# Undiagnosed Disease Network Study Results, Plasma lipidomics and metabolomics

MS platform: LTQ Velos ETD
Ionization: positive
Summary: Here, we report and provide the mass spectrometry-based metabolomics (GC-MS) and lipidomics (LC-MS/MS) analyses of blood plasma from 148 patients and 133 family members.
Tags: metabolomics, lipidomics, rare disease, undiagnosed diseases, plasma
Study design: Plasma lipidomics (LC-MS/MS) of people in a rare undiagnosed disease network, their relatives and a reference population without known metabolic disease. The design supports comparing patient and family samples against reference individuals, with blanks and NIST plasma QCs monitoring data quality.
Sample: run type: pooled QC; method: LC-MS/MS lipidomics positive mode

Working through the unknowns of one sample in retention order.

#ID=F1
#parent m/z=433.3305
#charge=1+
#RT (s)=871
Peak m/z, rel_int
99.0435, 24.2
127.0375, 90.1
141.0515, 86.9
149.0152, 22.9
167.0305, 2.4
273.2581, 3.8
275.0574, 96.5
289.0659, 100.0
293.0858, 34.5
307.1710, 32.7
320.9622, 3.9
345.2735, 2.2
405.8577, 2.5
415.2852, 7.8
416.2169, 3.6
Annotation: Best ion formula, uncertain: C27H45O4+. Much of the strong signal is not assigned to this ion.

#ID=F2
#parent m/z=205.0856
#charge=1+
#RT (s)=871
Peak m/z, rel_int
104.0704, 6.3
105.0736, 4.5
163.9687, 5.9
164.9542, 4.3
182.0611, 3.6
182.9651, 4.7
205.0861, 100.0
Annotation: Best ion formula, uncertain: C12H13O3+. This scan alone may not settle the call.

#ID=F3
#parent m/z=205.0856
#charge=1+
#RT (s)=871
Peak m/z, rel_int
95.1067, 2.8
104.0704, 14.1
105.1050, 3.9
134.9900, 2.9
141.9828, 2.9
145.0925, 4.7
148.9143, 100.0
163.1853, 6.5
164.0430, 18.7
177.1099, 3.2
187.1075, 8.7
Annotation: Best ion formula, uncertain: C12H13O3+. This scan alone may not settle the call. Much of the strong signal is not assigned to this ion.

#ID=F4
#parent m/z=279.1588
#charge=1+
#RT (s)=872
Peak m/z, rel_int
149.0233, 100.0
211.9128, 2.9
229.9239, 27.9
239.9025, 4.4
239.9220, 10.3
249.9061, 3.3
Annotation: Ion C16H23O4+, likely [M+H]+ of C16H22O4; structure open. Class: Benzene and substituted derivatives. This scan alone may not settle the call. (p = 0.85).
Fragment ions: m/z 149.0233 C8H5O3+
Ranked candidates for C16H22O4 [M+H]+: Dibutyl phthalate, CCCCOC(=O)c1ccccc1C(=O)OCCCC (23%) | Diisobutyl phthalate, CC(C)COC(=O)c1ccccc1C(=O)OCC(C)C (6%) | Octyl hydrogen phthalate, CCCCCCCCOC(=O)c1ccccc1C(=O)O (5%) | something else (66%)

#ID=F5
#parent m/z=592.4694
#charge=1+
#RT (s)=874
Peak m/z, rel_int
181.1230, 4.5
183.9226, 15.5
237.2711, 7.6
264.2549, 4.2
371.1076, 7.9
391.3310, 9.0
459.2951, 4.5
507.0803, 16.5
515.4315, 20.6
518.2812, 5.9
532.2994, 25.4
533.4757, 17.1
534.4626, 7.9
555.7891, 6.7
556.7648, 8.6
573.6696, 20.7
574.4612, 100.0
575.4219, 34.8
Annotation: Ion formula C32H67NO6P+; adduct and structure open. This scan alone may not settle the call.

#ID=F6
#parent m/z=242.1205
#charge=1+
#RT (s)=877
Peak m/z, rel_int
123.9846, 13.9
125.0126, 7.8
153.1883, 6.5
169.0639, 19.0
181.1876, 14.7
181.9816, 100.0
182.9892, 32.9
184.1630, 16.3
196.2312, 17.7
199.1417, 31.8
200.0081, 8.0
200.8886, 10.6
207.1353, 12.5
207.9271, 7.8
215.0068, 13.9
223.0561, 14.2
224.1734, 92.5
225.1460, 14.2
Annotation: Best ion formula, uncertain: C12H20NO2S+. This scan alone may not settle the call. Much of the strong signal is not assigned to this ion.

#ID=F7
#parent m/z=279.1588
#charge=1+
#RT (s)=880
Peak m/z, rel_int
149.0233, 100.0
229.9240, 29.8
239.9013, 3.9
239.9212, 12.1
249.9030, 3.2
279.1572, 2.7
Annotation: [M+H]+ of C16H22O4; a weak lead is Dibutyl phthalate, CCCCOC(=O)c1ccccc1C(=O)OCCCC or something close to it. (p = 0.54).
Fragment ions: m/z 279.1572 C16H23O4+ (precursor) | m/z 149.0233 C8H5O3+
Ranked candidates for C16H22O4 [M+H]+: Dibutyl phthalate, CCCCOC(=O)c1ccccc1C(=O)OCCCC (35%) | something else (65%)

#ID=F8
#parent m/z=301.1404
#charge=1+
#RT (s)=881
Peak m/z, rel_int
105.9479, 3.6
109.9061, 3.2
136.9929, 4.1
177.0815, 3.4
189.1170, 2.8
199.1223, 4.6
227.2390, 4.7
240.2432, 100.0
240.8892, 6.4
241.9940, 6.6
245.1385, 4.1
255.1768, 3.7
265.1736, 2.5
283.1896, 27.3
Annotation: Best ion formula, uncertain: C16H22NaO4+. This scan alone may not settle the call. Much of the strong signal is not assigned to this ion.

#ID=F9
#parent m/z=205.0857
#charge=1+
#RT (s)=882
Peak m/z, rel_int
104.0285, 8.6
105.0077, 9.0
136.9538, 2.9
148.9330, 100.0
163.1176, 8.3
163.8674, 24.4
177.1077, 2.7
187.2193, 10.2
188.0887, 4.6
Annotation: Best ion formula, uncertain: C12H13O3+. This scan alone may not settle the call. Much of the strong signal is not assigned to this ion.

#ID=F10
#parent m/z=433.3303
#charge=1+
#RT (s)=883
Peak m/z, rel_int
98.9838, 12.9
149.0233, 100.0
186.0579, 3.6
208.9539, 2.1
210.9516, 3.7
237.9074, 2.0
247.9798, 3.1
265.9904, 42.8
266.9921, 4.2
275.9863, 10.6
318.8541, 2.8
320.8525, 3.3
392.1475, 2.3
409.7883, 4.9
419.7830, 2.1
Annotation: Ion C27H45O4+, likely [M+H]+ of C27H44O4; structure open. Class: Benzene and substituted derivatives. (p = 0.76).
Fragment ions: m/z 149.0233 C8H5O3+
Ranked candidates for C27H44O4 [M+H]+: 2-O-decyl 1-O-nonyl benzene-1,2-dicarboxylate, CCCCCCCCCCOC(=O)c1ccccc1C(=O)OCCCCCCCCC (10%) | something else (90%)

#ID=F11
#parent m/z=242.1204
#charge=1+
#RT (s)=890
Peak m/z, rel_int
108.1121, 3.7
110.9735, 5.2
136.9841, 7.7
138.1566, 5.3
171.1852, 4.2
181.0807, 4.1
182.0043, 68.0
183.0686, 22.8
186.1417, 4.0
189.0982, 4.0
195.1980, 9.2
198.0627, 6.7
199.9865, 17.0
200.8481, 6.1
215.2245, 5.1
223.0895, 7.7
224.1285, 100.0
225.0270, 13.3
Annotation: Best ion formula, uncertain: C12H20NO2S+. This scan alone may not settle the call. Much of the strong signal is not assigned to this ion.

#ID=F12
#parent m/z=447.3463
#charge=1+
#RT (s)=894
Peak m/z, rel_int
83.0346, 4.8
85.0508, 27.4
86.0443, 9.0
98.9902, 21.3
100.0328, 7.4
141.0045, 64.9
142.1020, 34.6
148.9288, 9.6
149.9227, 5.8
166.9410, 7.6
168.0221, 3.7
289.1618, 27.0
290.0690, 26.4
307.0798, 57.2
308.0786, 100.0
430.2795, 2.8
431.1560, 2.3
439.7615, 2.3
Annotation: Best ion formula, uncertain: C28H47O4+. This scan alone may not settle the call. Much of the strong signal is not assigned to this ion.

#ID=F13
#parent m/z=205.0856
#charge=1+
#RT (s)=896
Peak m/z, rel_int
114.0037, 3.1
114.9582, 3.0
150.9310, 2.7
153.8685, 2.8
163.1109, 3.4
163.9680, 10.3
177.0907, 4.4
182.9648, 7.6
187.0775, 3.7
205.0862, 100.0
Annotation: Best ion formula, uncertain: C12H13O3+.

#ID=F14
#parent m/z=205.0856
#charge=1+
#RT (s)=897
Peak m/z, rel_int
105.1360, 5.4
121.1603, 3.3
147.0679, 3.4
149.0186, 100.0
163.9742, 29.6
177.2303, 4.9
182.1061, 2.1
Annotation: Ion C12H13O3+, likely [M+H]+ of C12H12O3; structure open. Much of the strong signal is not assigned to this ion.

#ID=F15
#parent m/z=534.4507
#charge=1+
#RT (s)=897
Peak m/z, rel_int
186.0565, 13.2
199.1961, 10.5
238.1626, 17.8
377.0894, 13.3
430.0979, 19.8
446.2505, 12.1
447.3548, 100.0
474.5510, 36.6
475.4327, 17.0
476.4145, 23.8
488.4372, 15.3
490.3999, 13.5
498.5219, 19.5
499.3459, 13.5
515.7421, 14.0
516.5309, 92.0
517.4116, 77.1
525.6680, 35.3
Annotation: Best ion formula, uncertain: C33H60NO4+. This scan alone may not settle the call. Much of the strong signal is not assigned to this ion.

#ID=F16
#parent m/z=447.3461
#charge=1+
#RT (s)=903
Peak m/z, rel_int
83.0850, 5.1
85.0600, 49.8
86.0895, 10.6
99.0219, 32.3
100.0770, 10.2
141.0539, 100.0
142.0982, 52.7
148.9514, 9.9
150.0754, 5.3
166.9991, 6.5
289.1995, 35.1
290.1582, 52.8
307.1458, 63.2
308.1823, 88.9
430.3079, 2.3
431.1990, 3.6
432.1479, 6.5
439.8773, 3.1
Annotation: Best ion formula, uncertain: C28H47O4+. Much of the strong signal is not assigned to this ion.

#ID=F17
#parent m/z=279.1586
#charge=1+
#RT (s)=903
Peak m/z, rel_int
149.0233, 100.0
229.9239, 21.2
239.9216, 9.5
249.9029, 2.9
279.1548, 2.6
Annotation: Ion C16H23O4+, likely [M+H]+ of C16H22O4; structure open. Class: Benzene and substituted derivatives. This scan alone may not settle the call. (p = 0.89).
Fragment ions: m/z 149.0233 C8H5O3+
Ranked candidates for C16H22O4 [M+H]+: Dibutyl phthalate, CCCCOC(=O)c1ccccc1C(=O)OCCCC (42%) | Diisobutyl phthalate, CC(C)COC(=O)c1ccccc1C(=O)OCC(C)C (4%) | Octyl hydrogen phthalate, CCCCCCCCOC(=O)c1ccccc1C(=O)O (3%) | something else (51%)

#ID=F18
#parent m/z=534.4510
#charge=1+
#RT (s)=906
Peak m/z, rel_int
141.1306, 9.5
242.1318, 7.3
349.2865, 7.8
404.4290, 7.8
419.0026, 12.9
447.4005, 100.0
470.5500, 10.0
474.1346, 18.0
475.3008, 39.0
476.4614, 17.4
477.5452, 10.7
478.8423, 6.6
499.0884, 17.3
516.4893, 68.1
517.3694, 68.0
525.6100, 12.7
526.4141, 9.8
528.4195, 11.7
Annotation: Best ion formula, uncertain: C33H60NO4+. Much of the strong signal is not assigned to this ion.

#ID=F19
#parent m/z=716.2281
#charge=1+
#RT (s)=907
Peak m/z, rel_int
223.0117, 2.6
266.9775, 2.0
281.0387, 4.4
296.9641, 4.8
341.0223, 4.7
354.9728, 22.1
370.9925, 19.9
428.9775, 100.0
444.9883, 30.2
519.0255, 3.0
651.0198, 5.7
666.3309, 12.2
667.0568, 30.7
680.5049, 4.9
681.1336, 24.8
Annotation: Reads as siloxane background ion. This scan alone may not settle the call. (p = 0.93)

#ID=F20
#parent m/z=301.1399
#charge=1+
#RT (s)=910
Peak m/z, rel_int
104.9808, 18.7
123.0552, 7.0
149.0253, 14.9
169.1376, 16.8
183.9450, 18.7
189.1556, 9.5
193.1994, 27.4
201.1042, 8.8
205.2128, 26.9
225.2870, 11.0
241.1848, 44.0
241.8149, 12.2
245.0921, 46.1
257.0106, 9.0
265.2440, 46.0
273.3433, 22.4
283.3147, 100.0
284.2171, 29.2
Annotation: Ion formula C16H22NaO4+; adduct and structure open. This ion alone may not settle the call. Much of the strong signal is not assigned to this ion.

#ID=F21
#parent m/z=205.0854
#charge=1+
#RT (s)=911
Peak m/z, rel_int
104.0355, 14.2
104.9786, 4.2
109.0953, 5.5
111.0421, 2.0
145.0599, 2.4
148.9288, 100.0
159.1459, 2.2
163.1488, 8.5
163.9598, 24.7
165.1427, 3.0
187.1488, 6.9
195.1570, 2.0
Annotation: Best ion formula, uncertain: C12H13O3+. This scan alone may not settle the call. Much of the strong signal is not assigned to this ion.

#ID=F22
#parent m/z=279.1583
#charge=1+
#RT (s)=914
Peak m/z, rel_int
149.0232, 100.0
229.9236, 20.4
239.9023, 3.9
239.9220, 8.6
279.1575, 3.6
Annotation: Ion C16H23O4+, likely [M+H]+ of C16H22O4; structure open. Class: Benzene and substituted derivatives. (p = 0.92).
Fragment ions: m/z 279.1575 C16H23O4+ (precursor) | m/z 149.0232 C8H5O3+
Ranked candidates for C16H22O4 [M+H]+: Dibutyl phthalate, CCCCOC(=O)c1ccccc1C(=O)OCCCC (30%) | Diisobutyl phthalate, CC(C)COC(=O)c1ccccc1C(=O)OCC(C)C (8%) | MEHP, CCCCC(CC)COC(=O)c1ccccc1C(=O)O (5%) | Octyl hydrogen phthalate, CCCCCCCCOC(=O)c1ccccc1C(=O)O (5%) | something else (52%)

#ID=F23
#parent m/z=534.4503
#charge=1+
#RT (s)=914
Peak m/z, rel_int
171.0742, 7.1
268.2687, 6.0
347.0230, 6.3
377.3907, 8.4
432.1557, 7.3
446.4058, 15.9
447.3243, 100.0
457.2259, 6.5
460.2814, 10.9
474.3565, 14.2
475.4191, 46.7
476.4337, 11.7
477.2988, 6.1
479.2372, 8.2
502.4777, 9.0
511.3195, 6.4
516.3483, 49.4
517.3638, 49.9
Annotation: Best ion formula, uncertain: C33H60NO4+. This scan alone may not settle the call. Much of the strong signal is not assigned to this ion.

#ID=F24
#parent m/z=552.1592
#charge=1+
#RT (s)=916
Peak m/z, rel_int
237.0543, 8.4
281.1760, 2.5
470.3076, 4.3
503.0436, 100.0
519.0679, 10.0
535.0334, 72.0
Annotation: Reads as siloxane background ion. This scan alone may not settle the call. (p = 0.93)

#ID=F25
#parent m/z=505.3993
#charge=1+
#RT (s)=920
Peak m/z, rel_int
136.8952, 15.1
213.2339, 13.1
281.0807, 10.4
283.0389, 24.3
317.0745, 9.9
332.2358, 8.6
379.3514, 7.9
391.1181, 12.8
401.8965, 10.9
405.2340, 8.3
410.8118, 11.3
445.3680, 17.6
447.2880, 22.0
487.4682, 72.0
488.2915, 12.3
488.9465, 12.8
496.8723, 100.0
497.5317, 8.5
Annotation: Best ion formula, uncertain: C30H53N2O4+. This scan alone may not settle the call. Much of the strong signal is not assigned to this ion.
